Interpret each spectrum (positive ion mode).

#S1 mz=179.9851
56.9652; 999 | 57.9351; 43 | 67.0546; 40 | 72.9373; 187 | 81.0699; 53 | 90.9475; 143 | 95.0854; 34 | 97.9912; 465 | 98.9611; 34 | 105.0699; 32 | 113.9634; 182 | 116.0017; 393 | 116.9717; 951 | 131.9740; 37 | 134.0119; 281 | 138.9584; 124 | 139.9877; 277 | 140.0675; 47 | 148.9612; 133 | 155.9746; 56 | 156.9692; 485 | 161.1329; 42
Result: Reads as inorganic or metal-containing ion. Elutes at 389 s.

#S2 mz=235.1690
57.0704; 242 "C4H9+" | 62.0129; 44 | 92.9295; 46 | 107.0857; 52 "C8H11+" | 127.9189; 52 | 179.1069; 324 "C11H15O2+ (loss of C4H8)" | 235.1690; 999 "precursor"
Result: Likely 3,5-Ditert-butyl-4-hydroxybenzaldehyde, CC(C)(C)c1cc(C=O)cc(C(C)(C)C)c1O (C15H22O2, [M+H]+). Elutes at 376 s.
Chance of each structure for C15H22O2 [M+H]+: 3,5-Ditert-butyl-4-hydroxybenzaldehyde, CC(C)(C)c1cc(C=O)cc(C(C)(C)C)c1O: 0.86; 3,5-Di-tert-butylsalicylaldehyde, CC(C)(C)c1cc(C=O)c(O)c(C(C)(C)C)c1: 0.06; none of these: 0.08

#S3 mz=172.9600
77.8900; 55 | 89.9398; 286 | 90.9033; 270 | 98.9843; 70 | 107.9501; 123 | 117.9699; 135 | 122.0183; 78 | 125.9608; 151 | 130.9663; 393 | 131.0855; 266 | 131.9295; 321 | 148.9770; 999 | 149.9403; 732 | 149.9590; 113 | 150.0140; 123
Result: Reads as inorganic or metal-containing ion. Elutes at 380 s.

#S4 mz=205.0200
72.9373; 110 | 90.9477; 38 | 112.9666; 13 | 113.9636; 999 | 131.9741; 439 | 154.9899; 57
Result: Reads as inorganic or metal-containing ion. Elutes at 410 s.

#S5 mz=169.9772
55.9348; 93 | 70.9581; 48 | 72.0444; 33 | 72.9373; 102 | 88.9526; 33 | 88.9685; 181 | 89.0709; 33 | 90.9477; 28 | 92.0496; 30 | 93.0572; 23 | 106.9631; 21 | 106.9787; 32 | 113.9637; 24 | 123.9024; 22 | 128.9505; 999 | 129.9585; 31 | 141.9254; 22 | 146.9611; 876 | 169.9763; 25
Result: Reads as inorganic or metal-containing ion. Elutes at 376 s.

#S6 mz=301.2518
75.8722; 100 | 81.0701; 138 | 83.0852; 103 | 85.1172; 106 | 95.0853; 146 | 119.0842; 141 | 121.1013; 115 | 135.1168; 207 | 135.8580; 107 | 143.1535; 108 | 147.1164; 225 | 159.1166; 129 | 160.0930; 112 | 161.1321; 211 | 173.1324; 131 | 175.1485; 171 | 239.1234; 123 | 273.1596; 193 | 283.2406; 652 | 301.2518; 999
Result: Ion formula C21H33O+; adduct and structure open. Elutes at 396 s.

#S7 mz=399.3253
55.0547; 82 "C4H7+" | 57.0703; 112 "C4H9+" | 83.0854; 83 "C6H11+" | 95.0855; 351 "C7H11+" | 97.1006; 74 "C7H13+" | 107.0854; 180 "C8H11+" | 119.0854; 120 "C9H11+" | 121.1009; 148 "C9H13+" | 133.1007; 110 "C10H13+" | 135.1166; 173 "C10H15+" | 147.1161; 172 "C11H15+" | 161.1324; 289 "C12H17+" | 175.1479; 340 "C13H19+" | 199.0728; 152 | 203.1786; 103 "C15H23+" | 215.1792; 102 "C16H23+" | 235.1689; 99 "C15H23O2+" | 243.2100; 89 "C18H27+" | 310.0052; 76 | 328.9361; 83 | 394.3612; 82 | 399.3249; 999 "precursor"
Result: Ion formula probably C27H43O2+. Elutes at 400 s.

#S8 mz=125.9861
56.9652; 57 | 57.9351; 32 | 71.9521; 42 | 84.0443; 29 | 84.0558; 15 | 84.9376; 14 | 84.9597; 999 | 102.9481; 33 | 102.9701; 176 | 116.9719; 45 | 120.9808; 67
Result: Reads as inorganic or metal-containing ion. Elutes at 410 s.

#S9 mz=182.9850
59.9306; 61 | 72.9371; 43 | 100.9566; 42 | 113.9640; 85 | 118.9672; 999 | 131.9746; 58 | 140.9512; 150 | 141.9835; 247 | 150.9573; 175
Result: Reads as inorganic or metal-containing ion. Elutes at 374 s.

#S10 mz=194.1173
53.0050; 10 | 56.0199; 10 | 58.0656; 200 "C3H8N+" | 70.9420; 25 | 71.9521; 259 | 81.0696; 12 | 83.8761; 12 | 88.9523; 12 | 95.0854; 13 | 107.0489; 22 | 111.9682; 136 | 112.9665; 25 | 112.9784; 74 | 129.9788; 66 | 130.9668; 26 | 130.9776; 16 | 130.9884; 97 | 135.0437; 675 "C8H7O2+ (loss of C3H9N)" | 136.0475; 20 | 148.9772; 84 | 175.1473; 14 | 194.1172; 999 "precursor"
Result: C11H16NO2+; most likely C11H16NO2 as [M]+. No structure assigned. Elutes at 382 s.
Chance of each structure for C11H16NO2 [M]+: (4-carboxyphenyl)methyl-trimethylazanium, C[N+](C)(C)Cc1ccc(C(=O)O)cc1: 0.48; (3-carboxyphenyl)methyl-trimethylazanium, C[N+](C)(C)Cc1cccc(C(=O)O)c1: 0.03; none of these: 0.49

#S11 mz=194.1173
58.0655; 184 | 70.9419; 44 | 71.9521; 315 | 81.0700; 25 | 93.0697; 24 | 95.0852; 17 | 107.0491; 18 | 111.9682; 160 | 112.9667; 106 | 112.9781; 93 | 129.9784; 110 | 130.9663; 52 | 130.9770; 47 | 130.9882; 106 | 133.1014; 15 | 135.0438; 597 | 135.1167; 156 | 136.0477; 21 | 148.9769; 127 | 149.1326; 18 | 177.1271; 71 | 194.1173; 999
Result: C11H16NO2+; most likely C11H16NO2 as [M]+. No structure assigned. Elutes at 404 s.

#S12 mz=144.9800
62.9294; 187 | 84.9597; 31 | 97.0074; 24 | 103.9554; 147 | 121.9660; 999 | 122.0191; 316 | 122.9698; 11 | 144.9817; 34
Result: Reads as inorganic or metal-containing ion. Elutes at 382 s.

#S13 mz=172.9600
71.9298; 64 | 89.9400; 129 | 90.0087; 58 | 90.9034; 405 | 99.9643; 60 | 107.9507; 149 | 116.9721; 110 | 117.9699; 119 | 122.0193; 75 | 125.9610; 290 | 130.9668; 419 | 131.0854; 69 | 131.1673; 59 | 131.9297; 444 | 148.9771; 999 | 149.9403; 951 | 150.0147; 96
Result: Reads as inorganic or metal-containing ion. Elutes at 407 s.

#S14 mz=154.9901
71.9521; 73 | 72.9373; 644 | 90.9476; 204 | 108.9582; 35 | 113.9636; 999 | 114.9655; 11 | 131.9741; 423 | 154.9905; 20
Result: Reads as inorganic or metal-containing ion. Elutes at 366 s.

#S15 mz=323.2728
91.0544; 55 "C7H7+" | 95.0855; 87 "C7H11+" | 109.1016; 81 "C8H13+" | 111.9393; 46 | 121.1019; 98 "C9H13+" | 135.1167; 59 "C10H15+" | 145.1015; 58 "C11H13+" | 159.1176; 107 "C12H15+" | 161.1329; 69 "C12H17+" | 213.1634; 185 "C16H21+" | 323.2733; 999 "precursor"
Result: Ion formula probably C24H35+. Elutes at 393 s.

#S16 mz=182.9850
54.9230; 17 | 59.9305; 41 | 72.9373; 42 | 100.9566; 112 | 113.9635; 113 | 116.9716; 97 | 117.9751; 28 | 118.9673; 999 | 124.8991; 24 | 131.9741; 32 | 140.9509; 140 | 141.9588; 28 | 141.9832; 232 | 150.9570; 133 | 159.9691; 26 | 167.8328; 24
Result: Reads as inorganic or metal-containing ion. Elutes at 396 s.

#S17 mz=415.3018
77.9821; 12 | 80.9482; 21 | 115.0365; 391 "C3H8NaO3+" | 169.1633; 14 | 327.9084; 15 | 397.3095; 17 | 415.3023; 999 "precursor"
Result: Ion formula probably C21H44NaO6+. A better scan would help confirm this. Elutes at 381 s.

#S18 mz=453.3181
85.8632; 45 | 92.0885; 46 | 115.0367; 273 "C3H8NaO3+" | 134.8766; 51 | 277.2494; 56 "C17H34NaO+" | 293.0424; 53 | 317.3011; 54 | 356.9475; 55 | 453.3181; 999 "precursor"
Result: Ion formula probably C24H46NaO6+. Elutes at 393 s.
Chance of each structure for C24H46O6 [M+Na]+: Sorbitan stearate, CCCCCCCCCCCCCCCCCC(=O)OCC(O)C1OCC(O)C1O: 0.48; none of these: 0.52

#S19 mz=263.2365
57.0703; 83 "C4H9+" | 64.9777; 114 | 67.0545; 319 "C5H7+" | 69.0699; 96 "C5H9+" | 79.0543; 81 "C6H7+" | 81.0700; 543 "C6H9+" | 91.0543; 64 "C7H7+" | 93.0701; 101 "C7H9+" | 95.0854; 691 "C7H11+" | 109.1013; 364 "C8H13+" | 119.0860; 110 "C9H11+" | 121.1009; 109 "C9H13+" | 123.1167; 73 "C9H15+" | 133.1011; 105 "C10H13+" | 135.1171; 95 "C10H15+" | 147.1169; 69 "C11H15+" | 149.1327; 106 "C11H17+" | 161.1323; 103 "C12H17+" | 175.1479; 75 "C13H19+ (loss of C5H12O)" | 219.2087; 61 | 245.2268; 324 "C18H29+ (loss of H2O)" | 263.2365; 999 "precursor"
Result: Ion formula C18H31O+; adduct and structure open. Class: Fatty Acyls. Elutes at 385 s.

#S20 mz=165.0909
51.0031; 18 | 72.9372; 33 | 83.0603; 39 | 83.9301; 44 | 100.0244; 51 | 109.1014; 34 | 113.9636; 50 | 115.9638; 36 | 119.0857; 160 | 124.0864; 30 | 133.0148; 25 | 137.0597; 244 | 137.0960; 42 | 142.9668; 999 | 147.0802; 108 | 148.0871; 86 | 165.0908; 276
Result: C10H13O2+; most likely C10H12O2 as [M+H]+. No structure assigned. Much of the strong signal is not assigned to this ion. Elutes at 366 s.

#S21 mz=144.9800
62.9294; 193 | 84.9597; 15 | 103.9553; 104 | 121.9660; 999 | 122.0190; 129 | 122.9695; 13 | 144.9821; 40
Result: Reads as inorganic or metal-containing ion. Elutes at 403 s.

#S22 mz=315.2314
67.0544; 46 "C5H7+" | 81.0702; 462 "C6H9+" | 93.0698; 195 "C7H9+" | 95.0857; 113 "C7H11+" | 105.0698; 92 "C8H9+" | 107.0855; 245 "C8H11+" | 119.0857; 81 "C9H11+" | 121.1012; 75 "C9H13+" | 133.1010; 77 "C10H13+" | 147.1165; 115 "C11H15+" | 149.1324; 114 "C11H17+" | 159.1159; 56 "C12H15+" | 161.1324; 66 "C12H17+" | 167.9752; 62 | 175.1470; 72 "C13H19+" | 177.1263; 54 "C12H17O+" | 185.1321; 86 "C14H17+" | 276.3137; 50 | 279.2099; 81 "C21H27+ (loss of 2 H2O)" | 288.8917; 52 | 289.2022; 66 | 315.2311; 999 "precursor"
Result: C21H31O2+; most likely C21H30O2 as [M+H]+. No structure assigned. Class: Steroids and steroid derivatives. Elutes at 387 s.
Chance of each structure for C21H30O2 [M+H]+: CC12CCC=CC1=CCC1C2CCC2(C)C(C(=O)CO)CCC12: 0.25; CC12CCC3C4CCCC=C4CCC3C1CCC21CCC(=O)O1: 0.05; CC12CC=CC=C1CCC1C2CCC2(C)C(CC(=O)O)CCC12: 0.03; CC(=O)C1=CC=C2C3CCC4CC(O)CCC4(C)C3CCC12C (in silico): 0.03; none of these: 0.64

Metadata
Organism: Rattus norvegicus
MS platform: Q Exactive
Setting: site NY
Extract: 50% MeOH
Method: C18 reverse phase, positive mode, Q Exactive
Material: cecum
Project: CMI - SEED - Cecum Metabolomics
Tags: rat, cecum, SEED, CMI
Repository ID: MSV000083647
